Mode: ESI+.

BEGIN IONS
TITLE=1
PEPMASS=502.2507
84.0429 348
86.0957 757 C5H12N+
102.0555 416 C4H8NO2+
129.1032 572 C6H13N2O+
130.0859 840 C6H12NO2+
132.1012 669 C6H14NO2+
136.0770 349 C8H10NO+
147.0744 263
147.1129 999 C6H15N2O2+
159.0782 242
173.1309 351
181.0978 644 C9H13N2O2+
183.1120 390 C9H15N2O2+
185.1251 236
197.1272 538
201.1233 958 C9H17N2O3+
209.0932 688 C10H13N2O3+
213.0879 453 C9H13N2O4+
215.1397 517 C10H19N2O3+
225.1230 284 C11H17N2O3+
229.1185 301 C10H17N2O4+
243.1343 976 C11H19N2O4+
260.1965 539 C12H26N3O3+
272.0894 242
290.1006 420
324.1172 305
372.1789 239
462.2516 342
END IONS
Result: Ion formula probably C21H36N5O9+. The call may need more than this one scan. Estimated probability 0.68. Retention time: 2.9 min.

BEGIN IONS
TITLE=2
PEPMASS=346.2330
84.0776 76
86.0952 272 C5H12N+
98.0974 81 C6H12N+
101.0700 170 C4H9N2O+
110.0755 74
112.1128 107 C7H14N+
120.0795 72 C8H10N+
121.0650 84 C8H9O+
126.0568 73
126.1297 70
127.1327 75
130.0855 71 C6H12NO2+
142.1216 321 C8H16NO+
143.1192 181 C7H15N2O+
147.0422 67
156.0767 116 C6H10N3O2+
187.1440 999 C9H19N2O2+
188.1462 80
197.1272 75 C10H17N2O2+
199.1082 65 C9H15N2O3+
201.1263 65 C14H17O+
207.0783 65
209.0979 65
227.0623 76
228.0663 75
254.1699 64 C9H24N3O5+ loss of C7H8
303.1148 68
327.1339 71
END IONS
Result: Ion formula probably C16H32N3O5+. This scan alone may not settle the call. Estimated probability 0.72. Retention time: 2.9 min.
Structure candidates for C16H31N3O5 [M+H]+, most likely first: Thr-Leu-Ile, CCC(C)C(NC(=O)C(CC(C)C)NC(=O)C(N)C(C)O)C(=O)O: 0.13; Thr-Leu-Leu, CC(C)CC(NC(=O)C(CC(C)C)NC(=O)C(N)C(C)O)C(=O)O: 0.08; Thr-Ile-Ile, CCC(C)C(NC(=O)C(NC(=O)C(N)C(C)O)C(C)CC)C(=O)O: 0.07; Thr-Ile-Leu, CCC(C)C(NC(=O)C(N)C(C)O)C(=O)NC(CC(C)C)C(=O)O: 0.06; none of these: 0.66

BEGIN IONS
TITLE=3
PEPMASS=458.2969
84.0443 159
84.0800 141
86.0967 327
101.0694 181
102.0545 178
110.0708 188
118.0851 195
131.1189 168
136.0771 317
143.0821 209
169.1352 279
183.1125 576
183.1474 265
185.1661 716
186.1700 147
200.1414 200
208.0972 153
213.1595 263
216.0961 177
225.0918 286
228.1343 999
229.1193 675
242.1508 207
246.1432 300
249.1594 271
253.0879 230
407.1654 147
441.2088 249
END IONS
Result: By mass alone: 131.1189 C6H15N2O+, 118.0851 C5H12NO2+, 102.0545 C4H8NO2+, 86.0967 C5H12N+, 84.0800 C5H10N+, 84.0443 C4H6NO+. No formula scored well. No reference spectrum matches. Retention time: 3.0 min.

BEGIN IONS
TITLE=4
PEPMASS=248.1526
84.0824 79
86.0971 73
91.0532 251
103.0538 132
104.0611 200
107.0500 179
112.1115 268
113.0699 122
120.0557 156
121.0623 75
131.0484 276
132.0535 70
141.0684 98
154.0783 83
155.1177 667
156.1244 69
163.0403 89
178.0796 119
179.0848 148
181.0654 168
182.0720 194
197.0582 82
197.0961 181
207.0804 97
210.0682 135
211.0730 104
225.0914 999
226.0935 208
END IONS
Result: By mass alone: 112.1115 C7H14N+, 86.0971 C5H12N+. No formula scored well. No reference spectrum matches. Retention time: 2.8 min.

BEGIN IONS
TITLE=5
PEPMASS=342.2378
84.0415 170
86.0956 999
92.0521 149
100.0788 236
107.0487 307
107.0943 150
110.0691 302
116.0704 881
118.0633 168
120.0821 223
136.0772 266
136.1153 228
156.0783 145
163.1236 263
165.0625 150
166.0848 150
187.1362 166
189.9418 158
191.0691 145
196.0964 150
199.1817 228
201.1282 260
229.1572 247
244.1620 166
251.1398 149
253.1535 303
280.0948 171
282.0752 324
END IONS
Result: Ion formula probably C17H32N3O4+. Retention time: 2.8 min.

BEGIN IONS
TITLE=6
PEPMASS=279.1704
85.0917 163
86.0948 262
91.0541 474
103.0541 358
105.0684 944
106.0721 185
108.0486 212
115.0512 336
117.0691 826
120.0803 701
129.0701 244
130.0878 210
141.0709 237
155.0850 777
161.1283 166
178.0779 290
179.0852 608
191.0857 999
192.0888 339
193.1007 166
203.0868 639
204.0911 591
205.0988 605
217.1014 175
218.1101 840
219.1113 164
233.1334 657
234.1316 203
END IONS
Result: Ion formula probably C15H23N2O3+. Retention time: 2.9 min.

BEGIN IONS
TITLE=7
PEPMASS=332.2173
86.0963 596 C5H12N+
86.1126 89
98.0600 86 C5H8NO+
110.0739 98
120.0849 95
121.0990 90
123.0437 137 C7H7O2+
128.1057 225 C7H14NO+
131.0853 115 C10H11+
136.0764 76 C8H10NO+
137.0548 150 C3H9N2O4+
138.0654 85 C6H8N3O+
149.0542 85
161.0594 84 C10H9O2+
169.1392 101
172.1276 102
173.1289 999 C8H17N2O2+
174.1328 170
179.0684 91
180.0753 90 C8H10N3O2+
187.0747 81
207.1083 79
215.0873 107
227.0629 92
237.0512 87
244.1650 82 C11H22N3O3+ loss of C4H8O2
248.0707 108
279.1052 91
END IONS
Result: Ion formula probably C15H30N3O5+. This scan alone may not settle the call. Estimated probability 0.66. Retention time: 3.0 min.
Structure candidates for C15H29N3O5 [M+H]+, most likely first: Ser-Leu-Leu, CC(C)CC(NC(=O)C(CC(C)C)NC(=O)C(N)CO)C(=O)O: 0.13; Ser-Ile-Ile, CCC(C)C(NC(=O)C(NC(=O)C(N)CO)C(C)CC)C(=O)O: 0.10; Ser-Ile-Leu, CCC(C)C(NC(=O)C(N)CO)C(=O)NC(CC(C)C)C(=O)O: 0.06; Thr-Val-Ile, CCC(C)C(NC(=O)C(NC(=O)C(N)C(C)O)C(C)C)C(=O)O: 0.05; Ser-Leu-Ile, CCC(C)C(NC(=O)C(CC(C)C)NC(=O)C(N)CO)C(=O)O: 0.05; none of these: 0.61

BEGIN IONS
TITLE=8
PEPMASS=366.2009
110.0714 297 C5H8N3+
119.0511 286
120.0775 364 C3H10N3O2+
121.0839 254
128.0707 337 C6H10NO2+
128.1051 347
129.1007 742
130.0627 240
130.0853 315 C6H12NO2+
136.0756 951 C8H10NO+
143.1199 246
147.1125 240 C6H15N2O2+
150.0533 273
156.0743 311
163.0747 265 C10H11O2+
173.1272 999 C8H17N2O2+
174.1249 267
177.1060 250
179.0760 410
201.1213 612
202.1089 404 C9H16NO4+
204.1387 480 C13H18NO+
207.1116 311 C11H15N2O2+
221.0921 265 C11H13N2O3+
237.0804 311
265.0951 242
332.2211 444
364.1056 326
END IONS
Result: C18H28N3O5+; most likely C18H27N3O5 as [M+H]+. No structure assigned. This scan alone may not settle the call. Estimated probability 0.90. Retention time: 2.8 min.
Structure candidates for C18H27N3O5 [M+H]+, most likely first: Tyr-Ala-Leu, CC(C)CC(NC(=O)C(C)NC(=O)C(N)Cc1ccc(O)cc1)C(=O)O: 0.07; Tyr-Ala-Ile, CCC(C)C(NC(=O)C(C)NC(=O)C(N)Cc1ccc(O)cc1)C(=O)O: 0.06; Ala-Tyr-Leu, CC(C)CC(NC(=O)C(Cc1ccc(O)cc1)NC(=O)C(C)N)C(=O)O: 0.04; none of these: 0.83

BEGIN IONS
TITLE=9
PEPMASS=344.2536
84.0789 111
86.0960 999 C5H12N+
96.0837 98
112.0728 105
118.0862 110 C5H12NO2+
120.0794 104
132.0801 107 C9H10N+
132.1042 117
142.1230 158 C8H16NO+
152.1069 101 C9H14NO+
155.0895 130
159.0960 90
170.0625 107
183.1483 506 C10H19N2O+
185.1642 511 C10H21N2O+
187.1430 394 C9H19N2O2+
192.1422 115
199.1793 237 C11H23N2O+
200.1857 129
208.1195 107
215.1400 188 C10H19N2O3+
217.0791 92
227.1801 91
229.1565 181 C11H21N2O3+
231.1725 291
233.1475 140
245.1856 117 C12H25N2O3+ loss of C5H9NO
342.1875 90
END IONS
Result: Ion formula probably C17H34N3O4+. Estimated probability 0.80. Retention time: 3.1 min.
Structure candidates for C17H33N3O4 [M+H]+, most likely first: Ile-Ile-Val, CCC(C)C(N)C(=O)NC(C(=O)NC(C(=O)O)C(C)C)C(C)CC: 0.15; Leu-Val-Leu, CC(C)CC(N)C(=O)NC(C(=O)NC(CC(C)C)C(=O)O)C(C)C: 0.07; Leu-Val-Ile, CCC(C)C(NC(=O)C(NC(=O)C(N)CC(C)C)C(C)C)C(=O)O: 0.07; Leu-Leu-Val, CC(C)CC(N)C(=O)NC(CC(C)C)C(=O)NC(C(=O)O)C(C)C: 0.07; Leu-Ile-Val, CCC(C)C(NC(=O)C(N)CC(C)C)C(=O)NC(C(=O)O)C(C)C: 0.07; none of these: 0.57

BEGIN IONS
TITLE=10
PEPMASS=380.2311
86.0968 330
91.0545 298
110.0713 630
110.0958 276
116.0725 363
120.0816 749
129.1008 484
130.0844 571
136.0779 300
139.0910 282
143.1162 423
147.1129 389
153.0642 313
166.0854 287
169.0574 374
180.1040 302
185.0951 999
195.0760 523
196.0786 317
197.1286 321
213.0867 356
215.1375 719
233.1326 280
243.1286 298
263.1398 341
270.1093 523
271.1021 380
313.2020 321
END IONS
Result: By mass alone: 120.0816 C8H10N+, 91.0545 C7H7+, 86.0968 C5H12N+. No formula scored well. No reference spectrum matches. Retention time: 2.7 min.

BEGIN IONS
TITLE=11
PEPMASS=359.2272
84.0812 116 C5H10N+
86.0952 400 C5H12N+
96.0801 107 C6H10N+
98.0231 188 C4H4NO2+
98.0950 136
110.0241 102 C5H4NO2+
110.0711 169 C5H8N3+
110.0955 159 C7H12N+
112.1124 380 C7H14N+
120.0814 324 C8H10N+
132.1006 168
138.0921 134 C8H12NO+
141.1021 503 C7H13N2O+
144.0825 90
155.1182 867 C8H15N2O+
156.1211 120
166.0859 248 C9H12NO2+
182.1270 100
183.1144 345
184.1156 122
188.0668 107 C6H10N3O4+
199.1040 88 C4H15N4O5+
200.1392 999 C9H18N3O2+
201.1290 149 C14H17O+
211.1773 134
212.0918 120 C10H14NO4+
229.1176 111 C10H17N2O4+
271.0982 97
END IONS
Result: Tentatively Asn-Ile-Leu, CCC(C)C(NC(=O)C(N)CC(N)=O)C(=O)NC(CC(C)C)C(=O)O or a related isomer (C16H30N4O5, [M+H]+). Estimated probability 0.52. Retention time: 2.9 min.

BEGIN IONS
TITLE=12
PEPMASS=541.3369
107.0476 85
112.1103 140
120.0795 85 C8H10N+
129.1383 185 C7H17N2+
136.0737 137
143.1181 118 C7H15N2O+
155.1178 121 C8H15N2O+
157.1325 98 C8H17N2O+
185.1650 152 C10H21N2O+
191.0708 999 C11H11O3+
192.0721 116
199.1067 80 C9H15N2O3+
200.1406 77
201.1201 74
206.1149 94
213.1604 224 C11H21N2O2+
215.1408 95 C10H19N2O3+
228.1340 87 C10H18N3O3+
231.0991 98 C9H15N2O5+
244.1300 96 C10H18N3O4+
247.1415 101
248.1302 179
312.2282 82 C16H30N3O3+
319.1983 155 C13H27N4O5+
362.2439 91 C20H32N3O3+
377.2526 291 C20H33N4O3+
378.2578 105
541.3369 883 C30H45N4O5+ precursor
END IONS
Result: Ion formula probably C30H45N4O5+. This scan alone may not settle the call. Estimated probability 0.73. Retention time: 3.0 min.

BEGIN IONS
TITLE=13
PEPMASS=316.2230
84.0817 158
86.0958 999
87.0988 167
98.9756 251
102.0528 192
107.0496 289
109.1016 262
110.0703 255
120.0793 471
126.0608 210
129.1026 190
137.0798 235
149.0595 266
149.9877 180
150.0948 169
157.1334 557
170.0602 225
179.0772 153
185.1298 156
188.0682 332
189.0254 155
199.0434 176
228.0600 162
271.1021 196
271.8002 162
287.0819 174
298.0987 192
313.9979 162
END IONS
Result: By mass alone: 109.1016 C8H13+, 86.0958 C5H12N+, 84.0817 C5H10N+. Candidate ion formulas, none certain: C15H30N3O4+, score 0.17. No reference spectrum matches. Retention time: 3.0 min.

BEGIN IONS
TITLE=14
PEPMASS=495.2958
84.0794 30
100.0748 46 C5H10NO+
112.1115 103 C7H14N+
120.0807 34 C8H10N+
129.1380 44 C7H17N2+
136.0740 53
155.1178 130 C8H15N2O+
171.1492 28 C9H19N2O+
212.1747 25 C11H22N3O+
213.0918 35 C14H13O2+
225.0915 122 C15H13O2+
229.2019 39 C11H25N4O+
253.0840 50
271.0974 40
324.1563 43
350.1737 43 C22H24NO3+
368.1831 31 C22H26NO4+
369.1842 30 C26H25O2+
421.2098 111 C25H29N2O4+ loss of C3H10N2
422.2150 29
438.2337 27
452.2533 100 C26H34N3O4+ loss of C2H5N
453.2545 27
466.2685 354 C27H36N3O4+ loss of CH3N
467.2722 86
478.2683 115 C28H36N3O4+ loss of NH3
479.2729 42
495.2958 999 C28H39N4O4+ precursor
END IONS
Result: C28H39N4O4+; most likely C28H38N4O4 as [M+H]+. No structure assigned. Estimated probability 0.74. Retention time: 2.8 min.
Structure candidates for C28H38N4O4 [M+H]+, most likely first: O=C1CC2NCCCNCCCCN(CCCN1)C(=O)CCc1ccc(O)c(c1)Oc1ccc2cc1 (in silico): 0.17; none of these: 0.83

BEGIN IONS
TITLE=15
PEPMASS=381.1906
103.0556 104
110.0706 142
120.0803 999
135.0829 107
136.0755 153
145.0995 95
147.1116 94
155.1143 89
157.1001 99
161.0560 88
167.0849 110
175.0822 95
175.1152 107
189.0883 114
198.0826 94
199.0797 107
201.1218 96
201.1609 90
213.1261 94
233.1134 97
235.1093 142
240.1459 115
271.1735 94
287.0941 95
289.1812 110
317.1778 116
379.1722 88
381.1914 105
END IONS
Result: By mass alone: 147.1116 C6H15N2O2+, 103.0556 C8H7+. No formula scored well. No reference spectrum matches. Retention time: 3.0 min.

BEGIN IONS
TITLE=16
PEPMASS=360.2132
84.0442 133 C4H6NO+
86.0957 444 C5H12N+
102.0545 440 C4H8NO2+
110.0706 239 C5H8N3+
112.1137 163
116.0701 193 C5H10NO2+
120.0799 322 C8H10N+
129.0646 114 C5H9N2O2+
129.1017 195 C6H13N2O+
130.0862 125 C6H12NO2+
132.1015 442 C6H14NO2+
145.0636 121
148.0776 126
156.1051 160
170.0617 142
187.1029 126
189.0787 112
197.1285 973 C10H17N2O2+
198.1322 138
201.1245 999 C9H17N2O3+
213.1218 116 C10H17N2O3+
215.1419 113
222.1202 115
225.1222 154 C11H17N2O3+
229.1183 206 C10H17N2O4+
243.1349 791 C11H19N2O4+
244.1385 336
255.1484 153
END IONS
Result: Tentatively Glu-Leu-Val, CC(C)CC(NC(=O)C(N)CCC(=O)O)C(=O)NC(C(=O)O)C(C)C or a related isomer (C16H29N3O6, [M+H]+). Estimated probability 0.51. Retention time: 2.7 min.
Structure candidates for C16H29N3O6 [M+H]+, most likely first: Val-Glu-Leu, CC(C)CC(NC(=O)C(CCC(=O)O)NC(=O)C(N)C(C)C)C(=O)O: 0.11; Glu-Leu-Val, CC(C)CC(NC(=O)C(N)CCC(=O)O)C(=O)NC(C(=O)O)C(C)C: 0.06; Val-Glu-Ile, CCC(C)C(NC(=O)C(CCC(=O)O)NC(=O)C(N)C(C)C)C(=O)O: 0.06; Glu-Val-Leu, CC(C)CC(NC(=O)C(NC(=O)C(N)CCC(=O)O)C(C)C)C(=O)O: 0.04; Glu-Ile-Val, CCC(C)C(NC(=O)C(N)CCC(=O)O)C(=O)NC(C(=O)O)C(C)C: 0.03; none of these: 0.70

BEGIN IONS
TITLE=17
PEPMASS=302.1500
105.0669 103 C3H9N2O2+
110.0713 116 C5H8N3+
114.0557 182 C5H8NO2+
115.0537 79 C9H7+
117.0572 129
120.0798 146 C8H10N+
130.0648 494 C9H8N+
132.0808 609 C9H10N+
136.0773 78
137.0726 81
142.0650 83 C10H8N+
143.0769 100
144.1344 187
146.0579 86
152.1082 76 C9H14NO+
159.0918 999 C10H11N2+
160.0933 110
170.0595 281 C11H8NO+
172.0697 91
201.1173 90
215.1430 114 C15H19O+ loss of CHN3O2
223.1499 79
231.1176 147
232.1245 74
241.0813 79
257.1582 75
285.1250 132 C16H17N2O3+ loss of NH3
300.1407 116
END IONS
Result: Tentatively trp-pro, NC(Cc1c[nH]c2ccccc12)C(=O)N1CCCC1C(=O)O or a related isomer (C16H19N3O3, [M+H]+). Likely class: Carboxylic acids and derivatives. Estimated probability 0.57. Retention time: 2.8 min.
Structure candidates for C16H19N3O3 [M+H]+, most likely first: trp-pro, NC(Cc1c[nH]c2ccccc12)C(=O)N1CCCC1C(=O)O: 0.46; none of these: 0.54

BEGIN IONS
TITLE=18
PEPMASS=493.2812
91.0536 38
100.0738 38
110.0731 40
119.0482 75 C8H7O+
120.0572 45
120.0806 105 C8H10N+
136.0766 48 C8H10NO+
155.1187 251 C8H15N2O+
156.0794 49
212.1766 50 C11H22N3O+
214.1923 38
229.2023 217 C11H25N4O+
251.0708 204 C16H11O3+
251.1265 97
252.1209 431
253.0872 40 C16H13O3+
253.1403 71
265.1020 999 C21H13+
266.1059 142
267.1055 43
322.1438 59 C20H20NO3+
348.1234 40 C21H18NO4+
366.1731 39
419.1940 58 C25H27N2O4+ loss of C3H10N2
464.2533 102 C27H34N3O4+ loss of CH3N
465.2552 50
476.2498 56
493.2802 667 C28H37N4O4+ precursor
END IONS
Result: Tentatively O=C1C2c3cc(ccc3OC2c2ccc(O)cc2)C2CC(O)=NCCCN1CCCCNCCCN2 or a related isomer (C28H36N4O4, [M+H]+). This scan alone may not settle the call. Estimated probability 0.50. Retention time: 3.0 min.
Structure candidates for C28H36N4O4 [M+H]+, most likely first: O=C1C2c3cc(ccc3OC2c2ccc(O)cc2)C2CC(O)=NCCCN1CCCCNCCCN2: 0.28; O=C1CC2NCCCNCCCCN(CCCN1)C(=O)C=Cc1ccc(O)c(c1)Oc1ccc2cc1: 0.10; O=C1CC2NCCCNCCCCN(CCCN1)C(=O)C1c3c(cccc32)OC1c1ccc(O)cc1: 0.09; O=C1CC2NCCCCNCCCN(CCCN1)C(=O)C1c3cc2ccc3OC1c1ccc(O)cc1: 0.05; none of these: 0.48

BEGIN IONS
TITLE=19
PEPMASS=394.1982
84.0435 142 C4H6NO+
86.0955 160 C5H12N+
102.0533 314
110.0719 104 C5H8N3+
113.0720 97 C5H9N2O+
120.0797 999 C8H10N+
121.0829 163
129.1005 142
130.0833 198
136.0759 405 C8H10NO+
147.1122 124 C6H15N2O2+
156.0971 120
166.0599 101 C7H8N3O2+
166.0871 314 C9H12NO2+
169.1321 115
183.0560 110 C11H7N2O+
192.1014 97 C11H14NO2+
199.1053 136
200.1397 96 C9H18N3O2+
201.1249 495 C9H17N2O3+
206.1222 115
229.1554 119 C11H21N2O3+
231.1144 293 C13H15N2O2+
251.1260 402
252.1031 133 C16H14NO2+
253.1200 192 C12H17N2O4+
277.1181 316 C14H17N2O4+
392.1941 101
END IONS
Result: Tentatively Glu-Val-Phe, CC(C)C(NC(=O)C(N)CCC(=O)O)C(=O)NC(Cc1ccccc1)C(=O)O or a related isomer (C19H27N3O6, [M+H]+). Estimated probability 0.64. Retention time: 2.9 min.
Structure candidates for C19H27N3O6 [M+H]+, most likely first: Glu-Val-Phe, CC(C)C(NC(=O)C(N)CCC(=O)O)C(=O)NC(Cc1ccccc1)C(=O)O: 0.19; Val-Glu-Phe, CC(C)C(N)C(=O)NC(CCC(=O)O)C(=O)NC(Cc1ccccc1)C(=O)O: 0.05; Glu-Phe-Val, CC(C)C(NC(=O)C(Cc1ccccc1)NC(=O)C(N)CCC(=O)O)C(=O)O: 0.05; CCCC(NC(=O)C(N)CCC(=O)O)C(=O)NC(Cc1ccccc1)C(=O)O (in silico): 0.03; none of these: 0.68

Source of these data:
Organism or sample type: Mus musculus
MS platform: maXis
Treatment stage: Treatment
Material: feces
Time: day of treatment: d1
Method: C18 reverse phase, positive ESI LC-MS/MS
Treatment: pHMO in drinking water
